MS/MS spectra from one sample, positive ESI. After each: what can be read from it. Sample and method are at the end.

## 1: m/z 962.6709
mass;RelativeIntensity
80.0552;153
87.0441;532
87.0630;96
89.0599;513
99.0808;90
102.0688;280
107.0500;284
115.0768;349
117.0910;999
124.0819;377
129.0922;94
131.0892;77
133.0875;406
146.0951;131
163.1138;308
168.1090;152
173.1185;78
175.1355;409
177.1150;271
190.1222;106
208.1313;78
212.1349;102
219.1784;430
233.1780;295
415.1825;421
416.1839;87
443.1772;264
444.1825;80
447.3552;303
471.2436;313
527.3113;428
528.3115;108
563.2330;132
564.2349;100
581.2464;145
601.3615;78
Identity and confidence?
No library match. Formula: undetermined. It comes off at 362 s.

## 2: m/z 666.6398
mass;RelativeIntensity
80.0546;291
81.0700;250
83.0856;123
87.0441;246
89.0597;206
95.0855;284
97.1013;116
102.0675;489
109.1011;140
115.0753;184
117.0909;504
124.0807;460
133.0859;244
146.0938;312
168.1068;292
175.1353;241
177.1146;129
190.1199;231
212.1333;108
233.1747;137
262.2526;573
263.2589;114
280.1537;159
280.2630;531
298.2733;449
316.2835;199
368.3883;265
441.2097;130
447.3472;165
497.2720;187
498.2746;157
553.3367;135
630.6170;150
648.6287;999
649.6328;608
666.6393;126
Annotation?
Ion C42H84NO4+, likely [M+H]+ of C42H83NO4; structure open. Class: Sphingolipids. Estimated probability 0.99. It comes off at 353 s.
Assigned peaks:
- 81.0700 C6H9+
- 83.0856 C6H11+
- 87.0441 C4H7O2+
- 95.0855 C7H11+
- 97.1013 C7H13+
- 109.1011 C8H13+
- 115.0753 C6H11O2+
- 117.0909 C6H13O2+
- 175.1353 C12H17N+•
- 233.1747 C12H25O4+
- 262.2526 C18H32N+
- 280.2630 C18H34NO+
- 298.2733 C18H36NO2+
- 316.2835 C18H38NO3+
- 368.3883 C24H50NO+
- 630.6170 C42H80NO2+ loss of 2 H2O
- 648.6287 C42H82NO3+ loss of H2O
- 666.6393 C42H84NO4+ (precursor)

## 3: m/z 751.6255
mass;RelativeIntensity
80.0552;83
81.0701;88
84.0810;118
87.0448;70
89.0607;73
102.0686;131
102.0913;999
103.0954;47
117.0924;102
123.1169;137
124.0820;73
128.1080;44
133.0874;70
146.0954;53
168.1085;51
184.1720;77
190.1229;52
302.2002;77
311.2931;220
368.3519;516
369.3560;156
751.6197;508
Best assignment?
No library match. Formula: undetermined. It comes off at 319 s.

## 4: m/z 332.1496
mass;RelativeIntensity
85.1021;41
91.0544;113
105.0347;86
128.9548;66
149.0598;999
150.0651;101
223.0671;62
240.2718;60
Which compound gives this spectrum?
[M+NH4]+ of C18H18O5; a weak lead is Diethylene glycol dibenzoate, O=C(OCCOCCOC(=O)c1ccccc1)c1ccccc1 or something close to it. Another ion of the same compound would help confirm this. Estimated probability 0.52. It comes off at 300 s.
Assigned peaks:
- 85.1021 C6H13+
- 91.0544 C7H7+
- 149.0598 C9H9O2+ loss of C9H13NO3

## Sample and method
Organism or sample type: Zea mays with Bacillus subtilis
MS platform: Q-Exactive
Preparation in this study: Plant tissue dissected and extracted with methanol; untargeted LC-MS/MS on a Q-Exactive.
Treatment: Bacillus subtilis inoculation
Extract: methanol
Material: corn plant tissue
Study: Corn-Bacillus Interaction V
